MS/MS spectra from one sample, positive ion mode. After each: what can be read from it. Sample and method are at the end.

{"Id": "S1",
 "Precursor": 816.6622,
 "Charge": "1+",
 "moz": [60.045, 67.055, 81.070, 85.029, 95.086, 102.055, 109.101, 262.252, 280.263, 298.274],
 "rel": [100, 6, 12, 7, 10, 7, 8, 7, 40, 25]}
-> By mass alone: 109.101 C8H13+, 102.055 C4H8NO2+, 95.086 C7H11+, 85.029 C4H5O2+, 81.070 C6H9+, 67.055 C5H7+, 60.045 C2H6NO+. Formula: undetermined. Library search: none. RT 8.0 min.

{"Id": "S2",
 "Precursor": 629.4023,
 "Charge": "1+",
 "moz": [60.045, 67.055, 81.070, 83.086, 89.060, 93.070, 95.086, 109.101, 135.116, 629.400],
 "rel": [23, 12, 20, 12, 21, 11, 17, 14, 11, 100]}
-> By mass alone: 109.101 C8H13+, 95.086 C7H11+, 93.070 C7H9+, 89.060 C4H9O2+, 83.086 C6H11+, 81.070 C6H9+, 67.055 C5H7+, 60.045 C2H6NO+. Formula: undetermined. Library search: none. RT 8.0 min.

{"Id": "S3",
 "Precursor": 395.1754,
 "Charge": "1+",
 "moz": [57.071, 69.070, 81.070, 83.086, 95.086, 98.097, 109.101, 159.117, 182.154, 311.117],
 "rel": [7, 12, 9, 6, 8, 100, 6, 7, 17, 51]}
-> By mass alone: 109.101 C8H13+, 98.097 C6H12N+, 95.086 C7H11+, 83.086 C6H11+, 81.070 C6H9+, 69.070 C5H9+, 57.071 C4H9+. Formula: undetermined. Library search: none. RT 8.0 min.

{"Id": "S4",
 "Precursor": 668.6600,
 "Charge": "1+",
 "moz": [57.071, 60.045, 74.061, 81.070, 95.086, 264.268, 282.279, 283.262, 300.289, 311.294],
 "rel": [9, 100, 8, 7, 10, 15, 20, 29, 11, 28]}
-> By mass alone: 95.086 C7H11+, 81.070 C6H9+, 74.061 C3H8NO+, 60.045 C2H6NO+, 57.071 C4H9+. Formula: undetermined. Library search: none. RT 8.0 min.

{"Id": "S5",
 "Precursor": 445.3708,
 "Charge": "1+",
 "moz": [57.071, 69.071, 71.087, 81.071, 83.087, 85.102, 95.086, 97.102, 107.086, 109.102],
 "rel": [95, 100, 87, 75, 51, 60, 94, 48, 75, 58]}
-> By mass alone: 109.102 C8H13+, 107.086 C8H11+, 97.102 C7H13+, 95.086 C7H11+, 85.102 C6H13+, 83.087 C6H11+, 81.071 C6H9+, 69.071 C5H9+. Formula: undetermined. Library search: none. RT 8.1 min.

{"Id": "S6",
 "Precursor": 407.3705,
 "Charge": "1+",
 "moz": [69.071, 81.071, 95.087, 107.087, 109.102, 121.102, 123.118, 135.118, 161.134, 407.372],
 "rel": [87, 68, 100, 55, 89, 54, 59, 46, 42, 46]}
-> By mass alone: 109.102 C8H13+. Formula: undetermined. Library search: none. RT 8.1 min.

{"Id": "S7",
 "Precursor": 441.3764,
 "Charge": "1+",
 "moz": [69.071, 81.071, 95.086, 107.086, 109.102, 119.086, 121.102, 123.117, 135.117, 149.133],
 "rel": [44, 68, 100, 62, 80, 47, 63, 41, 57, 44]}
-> By mass alone: 149.133 C11H17+, 119.086 C9H11+, 109.102 C8H13+, 107.086 C8H11+, 95.086 C7H11+, 81.071 C6H9+, 69.071 C5H9+. Formula: undetermined. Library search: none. RT 8.1 min.

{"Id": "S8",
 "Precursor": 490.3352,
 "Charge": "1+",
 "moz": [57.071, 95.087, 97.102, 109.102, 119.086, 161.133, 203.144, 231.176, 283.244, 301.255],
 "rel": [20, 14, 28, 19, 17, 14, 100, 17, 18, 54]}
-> By mass alone: 119.086 C9H11+, 109.102 C8H13+, 97.102 C7H13+, 95.087 C7H11+. Formula: undetermined. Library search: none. RT 8.1 min.

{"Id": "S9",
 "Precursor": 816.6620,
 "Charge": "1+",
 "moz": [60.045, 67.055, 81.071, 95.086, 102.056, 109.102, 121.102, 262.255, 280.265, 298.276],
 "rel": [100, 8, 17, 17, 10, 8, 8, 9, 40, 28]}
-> By mass alone: 109.102 C8H13+, 102.056 C4H8NO2+, 95.086 C7H11+, 81.071 C6H9+, 67.055 C5H7+. Formula: undetermined. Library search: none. RT 8.1 min.

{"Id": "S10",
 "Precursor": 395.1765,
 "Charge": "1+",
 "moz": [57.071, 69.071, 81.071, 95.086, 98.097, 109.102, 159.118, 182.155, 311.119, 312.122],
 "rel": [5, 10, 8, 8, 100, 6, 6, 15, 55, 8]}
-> By mass alone: 109.102 C8H13+, 98.097 C6H12N+, 95.086 C7H11+, 81.071 C6H9+, 69.071 C5H9+, 57.071 C4H9+. Formula: undetermined. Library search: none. RT 8.1 min.

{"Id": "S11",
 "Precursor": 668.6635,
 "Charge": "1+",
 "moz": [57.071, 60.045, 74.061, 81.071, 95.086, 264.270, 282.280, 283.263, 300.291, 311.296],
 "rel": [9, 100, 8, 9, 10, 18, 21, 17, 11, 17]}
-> By mass alone: 95.086 C7H11+, 81.071 C6H9+, 74.061 C3H8NO+, 60.045 C2H6NO+. Formula: undetermined. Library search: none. RT 8.1 min.

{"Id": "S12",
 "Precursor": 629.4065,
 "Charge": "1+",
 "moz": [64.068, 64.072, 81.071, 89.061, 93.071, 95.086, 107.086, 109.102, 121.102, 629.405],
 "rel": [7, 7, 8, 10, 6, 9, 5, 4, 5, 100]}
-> By mass alone: 109.102 C8H13+, 107.086 C8H11+, 95.086 C7H11+, 93.071 C7H9+, 89.061 C4H9O2+, 81.071 C6H9+. Formula: undetermined. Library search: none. RT 8.1 min.

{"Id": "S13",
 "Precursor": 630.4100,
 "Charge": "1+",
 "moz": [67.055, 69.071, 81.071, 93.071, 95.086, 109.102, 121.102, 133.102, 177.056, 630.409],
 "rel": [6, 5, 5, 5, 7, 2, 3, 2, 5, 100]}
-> Best ion formula, uncertain: C37H57O8+. What was isolated is the M+1 isotope of that ion. Estimated probability 0.52. RT 8.1 min.

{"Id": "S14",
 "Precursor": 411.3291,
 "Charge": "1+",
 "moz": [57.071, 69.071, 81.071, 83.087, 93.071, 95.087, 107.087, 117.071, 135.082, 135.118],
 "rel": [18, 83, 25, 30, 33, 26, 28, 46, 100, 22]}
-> By mass alone: 135.082 C9H11O+, 117.071 C9H9+, 107.087 C8H11+. Formula: undetermined. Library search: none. RT 8.1 min.

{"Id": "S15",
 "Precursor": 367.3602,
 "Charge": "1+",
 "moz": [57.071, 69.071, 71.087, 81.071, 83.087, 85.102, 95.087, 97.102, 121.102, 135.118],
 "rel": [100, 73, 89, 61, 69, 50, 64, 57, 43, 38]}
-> By mass alone: 95.087 C7H11+. Formula: undetermined. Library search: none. RT 8.1 min.

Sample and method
Organism: Euphorbiaceae
Acquired on: Q-Exactive Plus
Preparation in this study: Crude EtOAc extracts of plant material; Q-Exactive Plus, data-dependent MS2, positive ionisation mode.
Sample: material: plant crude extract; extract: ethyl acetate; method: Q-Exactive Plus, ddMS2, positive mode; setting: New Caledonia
Dataset: New Caledonian Euphorbiaceae part1
